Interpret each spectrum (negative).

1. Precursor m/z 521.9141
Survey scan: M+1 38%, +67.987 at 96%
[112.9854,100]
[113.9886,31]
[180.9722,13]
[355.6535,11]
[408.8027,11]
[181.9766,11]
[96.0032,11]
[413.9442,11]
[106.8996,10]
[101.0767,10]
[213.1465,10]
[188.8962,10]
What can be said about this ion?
Reads as inorganic or metal-containing ion. This scan alone may not settle the call. Observed at 15.7 min. Collision energy 30.

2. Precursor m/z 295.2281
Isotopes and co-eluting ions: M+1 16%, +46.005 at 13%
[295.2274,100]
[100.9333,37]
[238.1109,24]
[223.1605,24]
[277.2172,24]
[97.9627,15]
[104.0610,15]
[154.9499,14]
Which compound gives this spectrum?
Ion formula C18H31O3-; adduct and structure open. This scan alone may not settle the call. Much of the strong signal is not assigned to this ion. Observed at 15.7 min. Collision energy 30.

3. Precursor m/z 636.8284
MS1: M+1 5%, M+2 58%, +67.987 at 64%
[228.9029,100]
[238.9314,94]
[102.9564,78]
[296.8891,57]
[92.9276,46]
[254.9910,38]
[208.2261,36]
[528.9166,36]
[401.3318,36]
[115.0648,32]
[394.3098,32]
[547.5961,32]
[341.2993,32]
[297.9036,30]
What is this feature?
Reads as inorganic or metal-containing ion. Observed at 15.7 min. Collision energy 30.

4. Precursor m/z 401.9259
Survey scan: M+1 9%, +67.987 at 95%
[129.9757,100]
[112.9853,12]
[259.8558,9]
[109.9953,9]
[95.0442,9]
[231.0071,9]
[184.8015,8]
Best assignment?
Reads as inorganic or metal-containing ion. Observed at 15.7 min. Collision energy 30.

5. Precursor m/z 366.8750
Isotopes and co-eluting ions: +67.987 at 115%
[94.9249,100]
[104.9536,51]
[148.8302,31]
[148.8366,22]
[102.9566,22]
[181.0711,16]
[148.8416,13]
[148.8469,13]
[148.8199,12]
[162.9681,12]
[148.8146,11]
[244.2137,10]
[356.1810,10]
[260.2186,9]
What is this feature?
Reads as inorganic or metal-containing ion. Observed at 15.7 min. Collision energy 30.

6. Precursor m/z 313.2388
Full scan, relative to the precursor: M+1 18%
[313.2381,100] [C18H33O4- (precursor)]
[201.1134,69] [C10H17O4-]
[75.0086,52] [C2H3O3-]
[295.2285,34] [C18H31O3-]
[183.1394,33] [C11H19O2-]
[255.2329,31] [C16H31O2-]
[277.2160,21] [C18H29O2-]
[112.0684,20]
[207.7752,19]
[127.1121,18] [C8H15O-]
[194.2399,18]
[145.8258,18]
[165.9483,18]
Best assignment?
Likely the lipid FA 18:1;O2 (C18H34O4, [M-H]-). Observed at 15.7 min. Collision energy 30.

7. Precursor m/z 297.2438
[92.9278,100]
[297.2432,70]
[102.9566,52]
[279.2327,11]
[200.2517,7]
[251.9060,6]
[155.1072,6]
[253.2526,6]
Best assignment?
Reads as inorganic or metal-containing ion. The spectrum may be mixed. Observed at 15.7 min. Collision energy 30.

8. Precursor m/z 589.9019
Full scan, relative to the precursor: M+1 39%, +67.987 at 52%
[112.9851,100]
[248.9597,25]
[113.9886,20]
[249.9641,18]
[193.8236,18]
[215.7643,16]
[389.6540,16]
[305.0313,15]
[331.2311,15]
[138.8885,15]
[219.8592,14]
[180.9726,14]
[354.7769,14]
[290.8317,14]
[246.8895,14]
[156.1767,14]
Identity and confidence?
Reads as inorganic or metal-containing ion. Observed at 15.7 min. Collision energy 30.

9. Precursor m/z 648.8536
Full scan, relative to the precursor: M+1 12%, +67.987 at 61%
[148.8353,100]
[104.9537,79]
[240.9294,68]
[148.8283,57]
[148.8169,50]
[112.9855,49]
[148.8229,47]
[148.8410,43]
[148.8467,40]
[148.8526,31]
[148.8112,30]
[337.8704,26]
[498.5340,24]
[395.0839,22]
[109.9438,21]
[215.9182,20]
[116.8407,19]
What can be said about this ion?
Reads as inorganic or metal-containing ion. Observed at 15.7 min. Collision energy 30.

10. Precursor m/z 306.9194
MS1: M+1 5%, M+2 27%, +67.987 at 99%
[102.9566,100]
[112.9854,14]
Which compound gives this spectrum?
Reads as salt cluster ion (C4H4O8ClNa4-). This scan alone may not settle the call. Observed at 15.7 min. Collision energy 30.

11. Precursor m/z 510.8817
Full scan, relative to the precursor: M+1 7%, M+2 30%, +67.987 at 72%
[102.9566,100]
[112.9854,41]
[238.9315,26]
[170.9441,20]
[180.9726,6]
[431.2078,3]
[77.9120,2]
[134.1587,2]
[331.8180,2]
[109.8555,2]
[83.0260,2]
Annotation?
Reads as inorganic or metal-containing ion. Observed at 15.7 min. Collision energy 30.

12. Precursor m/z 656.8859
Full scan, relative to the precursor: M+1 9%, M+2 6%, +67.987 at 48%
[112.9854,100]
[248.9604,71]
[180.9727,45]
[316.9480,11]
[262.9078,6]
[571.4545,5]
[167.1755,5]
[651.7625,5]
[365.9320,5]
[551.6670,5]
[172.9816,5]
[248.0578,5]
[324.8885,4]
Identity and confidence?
Reads as inorganic or metal-containing ion. Observed at 15.7 min. Collision energy 30.

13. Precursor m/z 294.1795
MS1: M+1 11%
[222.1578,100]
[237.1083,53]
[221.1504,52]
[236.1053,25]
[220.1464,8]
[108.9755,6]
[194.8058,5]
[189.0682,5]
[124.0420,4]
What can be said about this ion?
Ion formula C17H25O4-; adduct and structure open. What was isolated is the M+1 isotope of that ion. Observed at 15.7 min. Collision energy 30.

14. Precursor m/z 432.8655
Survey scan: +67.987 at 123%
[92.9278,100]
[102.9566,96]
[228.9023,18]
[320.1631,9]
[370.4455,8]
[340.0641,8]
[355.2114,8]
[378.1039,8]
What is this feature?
Reads as inorganic or metal-containing ion. Observed at 15.7 min. Collision energy 30.

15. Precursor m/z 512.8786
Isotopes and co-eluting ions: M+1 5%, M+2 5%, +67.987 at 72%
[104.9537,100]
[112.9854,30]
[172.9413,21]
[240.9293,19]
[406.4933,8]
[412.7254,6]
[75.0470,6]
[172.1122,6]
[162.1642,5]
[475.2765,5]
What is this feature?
Reads as inorganic or metal-containing ion. Observed at 15.7 min. Collision energy 30.

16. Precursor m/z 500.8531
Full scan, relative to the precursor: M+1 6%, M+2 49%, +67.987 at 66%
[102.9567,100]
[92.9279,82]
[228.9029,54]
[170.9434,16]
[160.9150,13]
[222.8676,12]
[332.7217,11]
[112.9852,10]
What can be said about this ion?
Reads as inorganic or metal-containing ion. Observed at 15.7 min. Collision energy 30.

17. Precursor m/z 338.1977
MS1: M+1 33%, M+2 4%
[235.1217,100] [C13H17NO3-•]
[221.1544,95] [C14H21O2-]
[108.9939,19]
[98.0579,17]
[105.0268,17]
Annotation?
Ion formula probably C18H28NO5-. This scan alone may not settle the call. Observed at 15.7 min. Collision energy 30.

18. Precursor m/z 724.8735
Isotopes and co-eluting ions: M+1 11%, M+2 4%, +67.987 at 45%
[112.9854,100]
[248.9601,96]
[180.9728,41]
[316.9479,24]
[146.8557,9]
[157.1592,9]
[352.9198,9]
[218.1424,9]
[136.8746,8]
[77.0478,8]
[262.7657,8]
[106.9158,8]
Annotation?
Reads as salt cluster ion (C11H7O18F6Na8-). Observed at 15.7 min. Collision energy 30.

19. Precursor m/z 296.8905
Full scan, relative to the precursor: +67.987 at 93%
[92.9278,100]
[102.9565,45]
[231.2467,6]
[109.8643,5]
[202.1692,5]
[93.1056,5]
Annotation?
Reads as inorganic or metal-containing ion. Observed at 15.7 min. Collision energy 30.

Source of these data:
Organism or sample type: Helicoverpa armigera
Instrument: Thermo Fusion Tribrid Orbitrap
Preparation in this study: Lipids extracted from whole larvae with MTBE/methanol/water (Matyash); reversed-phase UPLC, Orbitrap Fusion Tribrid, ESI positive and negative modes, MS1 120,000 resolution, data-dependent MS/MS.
This injection: material: whole larvae; time: early response (0.5-6 h); treatment: artificial diet (control); medium: artificial diet; method: negative mode
Title: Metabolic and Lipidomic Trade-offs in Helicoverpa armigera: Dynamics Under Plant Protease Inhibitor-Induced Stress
